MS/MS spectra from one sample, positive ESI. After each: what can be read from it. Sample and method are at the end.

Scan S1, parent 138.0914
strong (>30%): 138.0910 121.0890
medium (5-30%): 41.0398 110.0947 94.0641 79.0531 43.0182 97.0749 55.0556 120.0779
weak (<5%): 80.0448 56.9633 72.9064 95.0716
The ion is C8H12NO+. A better scan would help confirm this. tR 70.9 min.
Peaks:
m/z 43.0182 C2H3O+
m/z 94.0641 C6H8N+
m/z 121.0890 C8H11N+•
m/z 138.0910 precursor
Candidates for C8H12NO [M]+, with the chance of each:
1-hydroxy-3,4,5-trimethylpyridin-1-ium, Cc1c[n+](O)cc(C)c1C, p=0.18
1-hydroxy-2,3,4-trimethylpyridin-1-ium, Cc1cc[n+](O)c(C)c1C, p=0.07
1-hydroxy-2,3,6-trimethylpyridin-1-ium, Cc1ccc(C)[n+](O)c1C, p=0.05
1-hydroxy-2,4,6-trimethylpyridin-1-ium, Cc1cc(C)[n+](O)c(C)c1, p=0.03
not listed, p=0.67

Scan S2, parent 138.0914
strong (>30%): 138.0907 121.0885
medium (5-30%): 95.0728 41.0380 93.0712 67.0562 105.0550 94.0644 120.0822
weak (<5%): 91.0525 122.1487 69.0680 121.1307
C8H12NO+; most likely C8H11NO as [M+H]+. No structure assigned. tR 71.4 min.
Peaks:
m/z 41.0380 C3H5+
m/z 94.0644 C6H8N+
m/z 121.0885 C8H11N+•
m/z 138.0907 precursor
Candidates, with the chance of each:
2,4,6-Trimethylpyridine 1-oxide, Cc1cc(C)[n+]([O-])c(C)c1 as [M+H]+, p=0.25
1-hydroxy-2,4,5-trimethylpyridin-1-ium, Cc1cc(C)[n+](O)cc1C as [M]+, p=0.13
1-hydroxy-2,3,6-trimethylpyridin-1-ium, Cc1ccc(C)[n+](O)c1C as [M]+, p=0.09
1-hydroxy-2,3,4-trimethylpyridin-1-ium, Cc1cc[n+](O)c(C)c1C as [M]+, p=0.07
2,3,5-trimethyl-1-oxidopyridin-1-ium, Cc1cc(C)c(C)[n+]([O-])c1 as [M+H]+, p=0.04
not listed, p=0.42

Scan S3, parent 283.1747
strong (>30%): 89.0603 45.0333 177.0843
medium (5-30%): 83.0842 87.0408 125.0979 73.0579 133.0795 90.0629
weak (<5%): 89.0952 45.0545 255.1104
Tentatively Hexaethylene glycol, OCCOCCOCCOCCOCCOCCO (C12H26O7, [M+H]+). The call may need more than this one scan. tR 75.8 min.
Peaks:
m/z 45.0333 C2H5O+
m/z 89.0603 C4H9O2+
Candidates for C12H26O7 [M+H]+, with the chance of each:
Hexaethylene glycol, OCCOCCOCCOCCOCCOCCO, p=0.61
not listed, p=0.39

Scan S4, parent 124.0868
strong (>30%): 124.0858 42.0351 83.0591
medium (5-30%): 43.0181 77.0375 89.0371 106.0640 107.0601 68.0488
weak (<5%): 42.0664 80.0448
The ion is C6H10N3+. A better scan would help confirm this. tR 73.5 min.

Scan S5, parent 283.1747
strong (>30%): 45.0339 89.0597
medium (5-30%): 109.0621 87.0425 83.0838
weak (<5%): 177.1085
Tentatively Hexaethylene glycol, OCCOCCOCCOCCOCCOCCO (C12H26O7, [M+H]+). Likely class: Organooxygen compounds. tR 70.6 min.
Peaks:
m/z 45.0339 C2H5O+
m/z 89.0597 C4H9O2+
Candidates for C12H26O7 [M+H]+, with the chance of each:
Hexaethylene glycol, OCCOCCOCCOCCOCCOCCO, p=0.67
not listed, p=0.33

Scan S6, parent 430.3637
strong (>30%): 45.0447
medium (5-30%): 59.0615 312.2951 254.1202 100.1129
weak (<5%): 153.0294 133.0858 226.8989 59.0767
Candidate ion formulas, none certain: C23H48N3O4+ (score 0.22, explains 45%). tR 76.8 min.

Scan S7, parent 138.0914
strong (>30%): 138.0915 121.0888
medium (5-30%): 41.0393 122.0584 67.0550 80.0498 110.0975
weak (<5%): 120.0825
C8H12NO+; most likely C8H11NO as [M+H]+. No structure assigned. tR 74.6 min.
Peaks:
m/z 41.0393 C3H5+
m/z 67.0550 C5H7+
m/z 80.0498 C5H6N+
m/z 121.0888 C8H11N+•
m/z 138.0915 precursor
Candidates, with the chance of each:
1-hydroxy-2,3,6-trimethylpyridin-1-ium, Cc1ccc(C)[n+](O)c1C as [M]+, p=0.13
1-hydroxy-3,4,5-trimethylpyridin-1-ium, Cc1c[n+](O)cc(C)c1C as [M]+, p=0.08
1-hydroxy-2,3,4-trimethylpyridin-1-ium, Cc1cc[n+](O)c(C)c1C as [M]+, p=0.05
2,4,5-trimethyl-1-oxidopyridin-1-ium, Cc1cc(C)[n+]([O-])cc1C as [M+H]+, p=0.04
2,4,6-Trimethylpyridine 1-oxide, Cc1cc(C)[n+]([O-])c(C)c1 as [M+H]+, p=0.03
not listed, p=0.67

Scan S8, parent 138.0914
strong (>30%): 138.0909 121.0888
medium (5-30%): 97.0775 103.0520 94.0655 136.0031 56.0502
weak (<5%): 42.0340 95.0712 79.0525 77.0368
The ion is C8H12NO+. A better scan would help confirm this. tR 75.2 min.
Peaks:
m/z 42.0340 C2H4N+
m/z 56.0502 C3H6N+
m/z 94.0655 C6H8N+
m/z 121.0888 C8H11N+•
m/z 138.0909 precursor
Candidates, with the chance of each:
2,4,6-Trimethylpyridine 1-oxide, Cc1cc(C)[n+]([O-])c(C)c1 as [M+H]+, p=0.15
1-hydroxy-3,4,5-trimethylpyridin-1-ium, Cc1c[n+](O)cc(C)c1C as [M]+, p=0.08
1-hydroxy-2,3,4-trimethylpyridin-1-ium, Cc1cc[n+](O)c(C)c1C as [M]+, p=0.08
1-hydroxy-2,3,6-trimethylpyridin-1-ium, Cc1ccc(C)[n+](O)c1C as [M]+, p=0.08
2,4,5-trimethyl-1-oxidopyridin-1-ium, Cc1cc(C)[n+]([O-])cc1C as [M+H]+, p=0.04
not listed, p=0.57

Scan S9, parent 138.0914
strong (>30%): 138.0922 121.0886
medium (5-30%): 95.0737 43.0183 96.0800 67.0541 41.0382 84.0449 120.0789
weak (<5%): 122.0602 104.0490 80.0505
C8H12NO+; most likely C8H11NO as [M+H]+. No structure assigned. tR 74.1 min.
Peaks:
m/z 41.0382 C3H5+
m/z 43.0183 C2H3O+
m/z 67.0541 C5H7+
m/z 84.0449 C4H6NO+
m/z 96.0800 C6H10N+
m/z 104.0490 C7H6N+
m/z 121.0886 C8H11N+•
m/z 122.0602 C7H8NO+
m/z 138.0922 precursor
Candidates, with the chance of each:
2,4,6-Trimethylpyridine 1-oxide, Cc1cc(C)[n+]([O-])c(C)c1 as [M+H]+, p=0.25
1-hydroxy-2,4,5-trimethylpyridin-1-ium, Cc1cc(C)[n+](O)cc1C as [M]+, p=0.13
1-hydroxy-2,3,6-trimethylpyridin-1-ium, Cc1ccc(C)[n+](O)c1C as [M]+, p=0.09
1-hydroxy-2,3,4-trimethylpyridin-1-ium, Cc1cc[n+](O)c(C)c1C as [M]+, p=0.07
2,3,5-trimethyl-1-oxidopyridin-1-ium, Cc1cc(C)c(C)[n+]([O-])c1 as [M+H]+, p=0.04
not listed, p=0.42

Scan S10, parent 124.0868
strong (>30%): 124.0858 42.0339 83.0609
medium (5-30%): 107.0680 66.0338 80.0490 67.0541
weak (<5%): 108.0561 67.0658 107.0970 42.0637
The ion is C6H10N3+. Likely class: Organonitrogen compounds. A better scan would help confirm this. tR 74.6 min.
Peaks:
m/z 42.0339 C2H4N+
m/z 66.0338 C4H4N+
m/z 67.0541 C5H7+
m/z 80.0490 C5H6N+
m/z 83.0609 C4H7N2+
m/z 108.0561 C5H6N3+
m/z 124.0858 precursor

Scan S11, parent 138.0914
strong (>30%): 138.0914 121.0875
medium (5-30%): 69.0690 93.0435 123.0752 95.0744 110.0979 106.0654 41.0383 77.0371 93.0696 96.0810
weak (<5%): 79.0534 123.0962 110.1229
C8H12NO+; most likely C8H11NO as [M+H]+. No structure assigned. tR 76.8 min.
Peaks:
m/z 41.0383 C3H5+
m/z 69.0690 C5H9+
m/z 79.0534 C6H7+
m/z 93.0696 C7H9+
m/z 96.0810 C6H10N+
m/z 106.0654 C7H8N+
m/z 121.0875 C8H11N+•
m/z 138.0914 precursor
Candidates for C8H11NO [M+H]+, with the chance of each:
5-oxa-1-azatricyclo[5.2.1.04,10]dec-7-ene, C1=C2COC3CCN(C1)C23, p=0.09
CC1=CCC(C=NO)=CC1, p=0.04
not listed, p=0.87

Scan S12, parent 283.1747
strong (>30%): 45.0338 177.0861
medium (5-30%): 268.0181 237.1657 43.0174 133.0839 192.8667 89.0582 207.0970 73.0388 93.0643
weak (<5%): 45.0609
C12H27O7+; most likely C12H26O7 as [M+H]+. No structure assigned. tR 72.7 min.

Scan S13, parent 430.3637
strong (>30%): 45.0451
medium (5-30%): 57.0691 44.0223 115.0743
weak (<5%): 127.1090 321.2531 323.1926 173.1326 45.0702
Candidate ion formulas, none certain: C23H48N3O4+ (score 0.58, explains 65%). Top candidate: [M+H]+ of C23H47N3O4. Under C23H48N3O4+: fragments: 115.0743 C6H11O2+, 57.0691 C4H9+. tR 77.4 min.

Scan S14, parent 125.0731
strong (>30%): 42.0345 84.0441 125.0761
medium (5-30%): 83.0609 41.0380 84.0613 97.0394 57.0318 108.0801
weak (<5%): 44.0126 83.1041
Best ion formula, uncertain: C6H9N2O+. tR 70.6 min.
Peaks:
m/z 41.0380 C3H5+
m/z 42.0345 C2H4N+
m/z 44.0126 CH2NO+
m/z 83.0609 C4H7N2+
m/z 84.0441 C4H6NO+
m/z 97.0394 C4H5N2O+

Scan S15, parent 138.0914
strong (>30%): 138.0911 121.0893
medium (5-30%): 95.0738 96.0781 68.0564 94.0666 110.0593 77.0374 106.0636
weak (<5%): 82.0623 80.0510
The ion is C8H12NO+. A better scan would help confirm this. tR 72.5 min.
Peaks:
m/z 110.0593 C6H8NO+
m/z 121.0893 C8H11N+•
m/z 138.0911 precursor
Candidates, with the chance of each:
2,4,6-Trimethylpyridine 1-oxide, Cc1cc(C)[n+]([O-])c(C)c1 as [M+H]+, p=0.23
1-hydroxy-2,4,5-trimethylpyridin-1-ium, Cc1cc(C)[n+](O)cc1C as [M]+, p=0.12
1-hydroxy-2,3,6-trimethylpyridin-1-ium, Cc1ccc(C)[n+](O)c1C as [M]+, p=0.09
1-hydroxy-2,3,4-trimethylpyridin-1-ium, Cc1cc[n+](O)c(C)c1C as [M]+, p=0.06
2,3,5-trimethyl-1-oxidopyridin-1-ium, Cc1cc(C)c(C)[n+]([O-])c1 as [M+H]+, p=0.04
not listed, p=0.46

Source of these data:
Organism: Homo sapiens
Mass spectrometer: 6545 Q-TOF LC/MS
Sample: dose: 10 uL injection
Project: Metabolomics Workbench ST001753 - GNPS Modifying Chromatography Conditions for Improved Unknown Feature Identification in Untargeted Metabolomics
